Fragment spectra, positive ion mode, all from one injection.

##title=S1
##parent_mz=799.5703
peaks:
245.1528 ... 4.1 C16H21O2+
319.2397 ... 4.8
337.2488 ... 11.0
353.2405 ... 3.1
355.2610 ... 100.0 C24H35O2+
356.2620 ... 21.4
357.2701 ... 2.6
371.2518 ... 3.7
373.2717 ... 62.0 C24H37O3+
374.2766 ... 17.9
389.2673 ... 3.9
391.2821 ... 2.7
Tentative composition C48H79O9+. This ion alone may not settle the call. It comes off at 325 s.

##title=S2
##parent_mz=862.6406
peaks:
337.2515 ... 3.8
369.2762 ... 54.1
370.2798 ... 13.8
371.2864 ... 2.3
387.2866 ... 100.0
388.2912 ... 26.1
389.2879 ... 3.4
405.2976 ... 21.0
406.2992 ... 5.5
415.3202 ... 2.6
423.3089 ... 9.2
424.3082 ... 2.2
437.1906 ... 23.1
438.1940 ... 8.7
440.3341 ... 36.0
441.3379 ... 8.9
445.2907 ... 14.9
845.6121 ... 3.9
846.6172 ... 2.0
Composition C50H88NO10+; not identified further. This ion alone may not settle the call. It comes off at 366 s.

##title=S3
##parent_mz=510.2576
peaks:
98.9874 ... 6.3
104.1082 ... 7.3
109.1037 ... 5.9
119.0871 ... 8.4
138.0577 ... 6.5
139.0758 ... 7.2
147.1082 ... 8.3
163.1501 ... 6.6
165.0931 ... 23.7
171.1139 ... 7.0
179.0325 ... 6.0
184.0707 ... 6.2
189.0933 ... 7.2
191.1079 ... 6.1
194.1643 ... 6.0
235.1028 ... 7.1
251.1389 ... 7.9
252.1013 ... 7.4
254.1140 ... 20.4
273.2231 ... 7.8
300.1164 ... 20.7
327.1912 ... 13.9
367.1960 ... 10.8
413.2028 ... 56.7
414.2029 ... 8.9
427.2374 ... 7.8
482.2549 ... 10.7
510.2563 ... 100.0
Unassigned. It comes off at 342 s.

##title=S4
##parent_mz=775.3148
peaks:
99.0817 ... 4.1
103.0551 ... 4.3 C8H7+
136.0797 ... 6.0
137.0830 ... 4.4 C6H9N4+
155.0327 ... 3.9
182.0788 ... 4.1
184.0708 ... 5.0 C7H10N3O3+
187.1443 ... 4.0 C9H19N2O2+
234.1196 ... 4.4
238.1559 ... 3.8
299.1410 ... 15.4
300.1424 ... 7.6
313.1545 ... 100.0 C18H21N2O3+
314.1532 ... 25.6 C22H20NO+
329.1634 ... 5.1 C22H21N2O+
337.2283 ... 6.9 C22H29N2O+
338.2524 ... 5.5
352.2253 ... 4.4
354.2332 ... 5.9
405.2460 ... 4.1
407.2595 ... 5.1 C27H35O3+
414.3087 ... 4.2
421.1607 ... 4.1
431.3070 ... 4.8 C29H39N2O+
443.2787 ... 4.0
464.2644 ... 4.3 C25H38NO7+
475.1690 ... 13.1
648.3235 ... 4.3
Ion C40H47N4O12+, likely [M+H]+ of C40H46N4O12; structure open. Class: Tetrapyrroles and derivatives. It comes off at 347 s.

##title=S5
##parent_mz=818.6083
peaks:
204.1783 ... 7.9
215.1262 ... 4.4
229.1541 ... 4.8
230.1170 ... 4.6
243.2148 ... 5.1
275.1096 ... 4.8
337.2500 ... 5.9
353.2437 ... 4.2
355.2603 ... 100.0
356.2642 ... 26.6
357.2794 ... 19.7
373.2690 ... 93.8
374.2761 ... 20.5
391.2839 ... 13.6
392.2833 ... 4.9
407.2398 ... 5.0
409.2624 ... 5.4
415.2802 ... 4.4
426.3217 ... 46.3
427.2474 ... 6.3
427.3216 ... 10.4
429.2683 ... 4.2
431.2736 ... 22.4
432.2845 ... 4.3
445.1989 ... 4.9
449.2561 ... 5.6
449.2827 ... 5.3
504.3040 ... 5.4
Tentative composition C48H84NO9+. This ion alone may not settle the call. It comes off at 334 s.

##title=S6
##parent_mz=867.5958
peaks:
99.0873 ... 5.2
135.0804 ... 4.1 C9H11O+
136.0779 ... 3.7
147.0749 ... 4.4
239.1128 ... 3.4
244.1064 ... 3.4
289.0845 ... 3.7
317.1139 ... 3.9
337.2232 ... 3.6
369.2699 ... 6.4
411.2201 ... 4.5 C18H35O10+
416.2127 ... 5.3
437.1898 ... 13.1
438.2046 ... 10.0 C26H30O6+•
445.2213 ... 3.4
445.2915 ... 100.0
446.2910 ... 29.3
447.2119 ... 4.3
453.1638 ... 40.7
454.1716 ... 6.3
454.2284 ... 5.4
455.1645 ... 7.6
455.3075 ... 5.2
463.2136 ... 4.7 C28H31O6+
468.2956 ... 3.7
471.2547 ... 3.5
475.1663 ... 5.5
486.3145 ... 3.8
Tentative composition C50H84NaO10+. It comes off at 360 s.

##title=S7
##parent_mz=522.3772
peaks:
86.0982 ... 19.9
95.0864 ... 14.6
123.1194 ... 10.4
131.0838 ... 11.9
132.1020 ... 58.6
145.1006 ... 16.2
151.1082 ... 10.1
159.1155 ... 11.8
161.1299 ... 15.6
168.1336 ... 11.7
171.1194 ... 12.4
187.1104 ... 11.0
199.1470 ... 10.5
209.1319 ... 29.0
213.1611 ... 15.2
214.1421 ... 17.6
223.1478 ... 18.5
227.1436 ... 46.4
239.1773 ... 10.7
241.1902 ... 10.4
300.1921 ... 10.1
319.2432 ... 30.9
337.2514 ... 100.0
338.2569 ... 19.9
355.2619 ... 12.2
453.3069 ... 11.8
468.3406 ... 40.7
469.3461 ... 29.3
Composition C30H52NO6+; not identified further. This ion alone may not settle the call. It comes off at 338 s.

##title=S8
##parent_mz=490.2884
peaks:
86.0987 ... 13.5
104.1092 ... 56.4
111.1182 ... 6.2
116.0722 ... 4.9
119.0143 ... 4.8
131.0856 ... 4.7 C10H11+
136.0700 ... 4.9
139.1140 ... 5.2
146.9814 ... 24.5 C2H5NaO4P+
149.0156 ... 4.6
149.0935 ... 5.2 C8H14NaO+
149.1362 ... 4.4
175.1102 ... 5.2
177.1622 ... 4.5
184.0729 ... 24.5
191.0997 ... 5.0
203.0648 ... 5.4
205.1151 ... 4.9
237.1738 ... 10.8
285.2392 ... 49.7
286.2435 ... 5.7
287.2458 ... 7.0
431.2151 ... 100.0 C19H37NaO7P+
432.2182 ... 14.6
433.2210 ... 9.0
433.3335 ... 4.5
446.2971 ... 5.8
490.2826 ... 7.3
Likely the lipid LPC 14:0 (C22H46NO7P, [M+Na]+). This ion alone may not settle the call. It comes off at 359 s.

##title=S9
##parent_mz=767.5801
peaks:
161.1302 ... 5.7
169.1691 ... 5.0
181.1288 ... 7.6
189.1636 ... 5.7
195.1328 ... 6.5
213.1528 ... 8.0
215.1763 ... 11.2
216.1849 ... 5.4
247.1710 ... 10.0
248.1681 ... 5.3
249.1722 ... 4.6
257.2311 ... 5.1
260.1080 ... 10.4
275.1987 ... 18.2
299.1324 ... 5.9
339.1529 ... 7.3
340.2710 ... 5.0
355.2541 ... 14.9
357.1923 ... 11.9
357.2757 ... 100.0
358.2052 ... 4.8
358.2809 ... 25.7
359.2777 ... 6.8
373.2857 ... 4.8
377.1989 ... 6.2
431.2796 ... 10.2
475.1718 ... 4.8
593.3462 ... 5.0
Tentative composition C48H79O7+. This spectrum alone may not be enough to confirm it. It comes off at 334 s.

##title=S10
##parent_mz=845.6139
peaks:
110.0689 ... 7.3
115.0767 ... 11.5
159.1203 ... 10.1
183.1328 ... 6.8
185.1279 ... 6.5
237.1278 ... 7.5 C17H17O+
239.1630 ... 7.1 C14H23O3+
277.1015 ... 6.5 C22H13+
285.2436 ... 13.6 C17H33O3+
319.2440 ... 7.2 C24H31+
337.2486 ... 20.9
338.2501 ... 8.7
350.2893 ... 10.0
355.2616 ... 26.4 C24H35O2+
357.2783 ... 10.7 C24H37O2+
367.2683 ... 7.0 C18H39O7+
369.2742 ... 87.6
370.2825 ... 54.2
371.2333 ... 6.6
387.2870 ... 100.0 C25H39O3+
388.2940 ... 8.3
405.2989 ... 39.5 C25H41O4+
406.3095 ... 10.1 C25H42O4+•
408.2440 ... 7.6
423.1725 ... 6.5
426.2647 ... 8.5
445.2848 ... 10.0
483.3040 ... 8.1
Tentative composition C50H85O10+. It comes off at 358 s.

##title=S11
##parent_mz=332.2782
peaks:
79.0544 ... 18.8 C6H7+
81.0694 ... 19.7 C6H9+
91.0549 ... 11.9 C7H7+
93.0718 ... 12.9
95.0865 ... 100.0 C7H11+
97.1021 ... 9.3 C7H13+
98.9869 ... 10.2
105.0719 ... 14.3
107.0884 ... 28.2
108.0909 ... 9.6
109.1017 ... 56.5 C8H13+
110.1071 ... 10.5
119.0919 ... 22.8
121.1018 ... 30.1 C9H13+
123.0820 ... 12.3
131.0864 ... 38.8 C10H11+
133.1052 ... 14.9
135.1183 ... 19.0
145.0998 ... 12.6
147.1169 ... 22.4 C11H15+
149.0964 ... 7.1 C10H13O+
149.1319 ... 11.9 C11H17+
155.1058 ... 15.3 C9H15O2+
159.1227 ... 11.6
187.1527 ... 9.2
199.0853 ... 8.0
201.1640 ... 11.7 C15H21+
261.2288 ... 7.7
Tentative composition C18H38NO4+. This ion alone may not settle the call. It comes off at 348 s.

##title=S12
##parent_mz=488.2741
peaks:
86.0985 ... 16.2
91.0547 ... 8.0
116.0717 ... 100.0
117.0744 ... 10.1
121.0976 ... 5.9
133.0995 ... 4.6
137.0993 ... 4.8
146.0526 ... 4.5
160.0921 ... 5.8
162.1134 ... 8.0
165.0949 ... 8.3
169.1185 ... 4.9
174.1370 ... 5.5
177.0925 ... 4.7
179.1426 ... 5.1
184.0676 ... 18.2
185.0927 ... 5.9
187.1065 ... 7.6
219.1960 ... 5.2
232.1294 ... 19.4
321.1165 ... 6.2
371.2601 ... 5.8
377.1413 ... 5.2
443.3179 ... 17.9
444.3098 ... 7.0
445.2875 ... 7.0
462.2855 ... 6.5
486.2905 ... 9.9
Small ions: 162.1134 C7H16NO3+, 91.0547 C7H7+. It comes off at 342 s.

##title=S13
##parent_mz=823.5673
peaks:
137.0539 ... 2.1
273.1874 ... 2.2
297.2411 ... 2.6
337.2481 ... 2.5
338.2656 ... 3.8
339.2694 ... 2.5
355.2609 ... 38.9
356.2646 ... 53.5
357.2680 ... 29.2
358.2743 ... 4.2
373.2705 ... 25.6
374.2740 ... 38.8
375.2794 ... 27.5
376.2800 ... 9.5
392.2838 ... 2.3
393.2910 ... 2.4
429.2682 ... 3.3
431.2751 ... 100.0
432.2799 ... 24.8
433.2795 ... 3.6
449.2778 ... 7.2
Tentative composition C48H80NaO9+. This ion alone may not settle the call. It comes off at 328 s.

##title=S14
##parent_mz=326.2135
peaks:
79.0582 ... 3.2
93.0740 ... 4.1
95.0862 ... 9.5 C7H11+
98.9841 ... 9.3
105.0713 ... 3.5
106.0727 ... 3.6
107.0484 ... 3.6
123.0798 ... 16.6 C8H11O+
124.0865 ... 3.6
135.0809 ... 10.6 C9H11O+
145.1100 ... 4.0
151.0750 ... 100.0 C9H11O2+
152.0797 ... 13.8
177.0865 ... 7.5
180.0137 ... 3.9
188.0246 ... 4.1
191.1040 ... 6.2
203.0836 ... 3.7
209.1154 ... 3.3
212.0153 ... 3.6
227.1777 ... 3.5
Tentative composition C18H32NO2S+. It comes off at 346 s.

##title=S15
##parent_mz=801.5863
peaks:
245.1529 ... 2.4
337.2524 ... 5.3 C24H33O+
355.2617 ... 100.0 C24H35O2+
356.2648 ... 25.7
357.2714 ... 5.2
373.2729 ... 53.3 C24H37O3+
374.2754 ... 13.4
391.2451 ... 2.7
Tentative composition C48H81O9+. This scan alone may not settle the call. It comes off at 328 s.

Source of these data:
Sample origin: Mus musculus
Instrument: maXis 4G
Study design: Mice were gavaged with vehicle or bile acids (glycocholic, taurocholic, a mix of novel phenylalanocholic, leucocholic and tyrosocholic acids, and PLT). Feces, blood and gut and liver tissues were sampled to follow bile acid metabolism and distribution.
Material: ileum
Extract: methanol-water (7:3)
Treatment: glycocholic acid gavage
Project: Bile acids gavage experiment
Tags: bile acids, mice
Repository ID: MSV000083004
